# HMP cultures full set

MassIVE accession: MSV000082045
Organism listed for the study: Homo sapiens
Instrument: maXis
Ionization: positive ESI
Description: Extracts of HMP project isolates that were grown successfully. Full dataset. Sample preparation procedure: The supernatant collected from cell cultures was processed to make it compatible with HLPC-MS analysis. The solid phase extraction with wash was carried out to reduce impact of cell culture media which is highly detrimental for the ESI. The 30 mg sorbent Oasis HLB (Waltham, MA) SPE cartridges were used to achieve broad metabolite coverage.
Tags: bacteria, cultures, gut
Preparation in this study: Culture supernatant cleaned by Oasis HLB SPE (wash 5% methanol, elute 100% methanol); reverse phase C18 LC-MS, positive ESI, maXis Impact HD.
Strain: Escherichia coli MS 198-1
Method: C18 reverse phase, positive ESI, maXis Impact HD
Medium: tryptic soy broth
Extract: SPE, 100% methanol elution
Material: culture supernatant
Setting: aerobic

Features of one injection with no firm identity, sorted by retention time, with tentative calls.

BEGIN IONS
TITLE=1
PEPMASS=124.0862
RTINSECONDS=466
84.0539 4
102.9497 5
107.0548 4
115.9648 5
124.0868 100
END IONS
Ion formula C6H10N3+; adduct and structure open. A better scan would help confirm this.

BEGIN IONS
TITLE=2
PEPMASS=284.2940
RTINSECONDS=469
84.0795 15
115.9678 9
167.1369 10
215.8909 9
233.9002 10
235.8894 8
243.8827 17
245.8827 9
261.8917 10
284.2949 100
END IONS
Ion formula probably C18H38NO+.

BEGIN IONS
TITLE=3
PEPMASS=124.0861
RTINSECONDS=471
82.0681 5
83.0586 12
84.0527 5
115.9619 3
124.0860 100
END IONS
Ion formula C6H10N3+; adduct and structure open. A better scan would help confirm this.

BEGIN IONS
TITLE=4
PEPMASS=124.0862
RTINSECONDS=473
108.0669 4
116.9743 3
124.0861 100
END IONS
Tentatively benzene-1,3,5-triamine, Nc1cc(N)cc(N)c1 (C6H9N3, [M+H]+). A better scan would help confirm this.
Peak assignments: 108.0669: C6H8N2+•; 124.0861: precursor
Candidates for C6H9N3 [M+H]+, with the chance of each: benzene-1,3,5-triamine, Nc1cc(N)cc(N)c1, p=0.53; none of these, p=0.47

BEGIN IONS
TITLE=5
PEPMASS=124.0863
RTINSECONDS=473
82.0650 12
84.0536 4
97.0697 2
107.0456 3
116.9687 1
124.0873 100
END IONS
C6H10N3+; most likely C6H9N3 as [M+H]+. No structure assigned.
Peak assignments: 82.0650: C5H8N+; 124.0873: precursor
Candidates for C6H9N3 [M+H]+, with the chance of each: 2-amino-4,6-dimethylpyrimidine, Cc1cc(C)nc(N)n1, p=0.25; 4-imino-3-azabicyclo[3.2.0]hept-2-en-2-amine, N=C1N=C(N)C2CCC12, p=0.07; 7-methyl-5H-1,3-diazepin-2-amine, CC1=CCC=NC(N)=N1, p=0.04; none of these, p=0.64

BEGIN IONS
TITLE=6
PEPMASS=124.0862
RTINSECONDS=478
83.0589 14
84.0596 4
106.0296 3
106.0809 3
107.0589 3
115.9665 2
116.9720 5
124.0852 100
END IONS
Ion formula C6H10N3+; adduct and structure open. A better scan would help confirm this.

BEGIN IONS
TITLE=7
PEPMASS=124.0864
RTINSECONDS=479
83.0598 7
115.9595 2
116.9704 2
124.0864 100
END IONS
Ion formula C6H10N3+; adduct and structure open. A better scan would help confirm this.
Peak assignments: 83.0598: C4H7N2+; 124.0864: precursor

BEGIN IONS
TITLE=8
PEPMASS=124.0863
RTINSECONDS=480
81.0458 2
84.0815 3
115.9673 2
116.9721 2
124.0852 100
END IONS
C6H10N3+; most likely C6H9N3 as [M+H]+. No structure assigned.
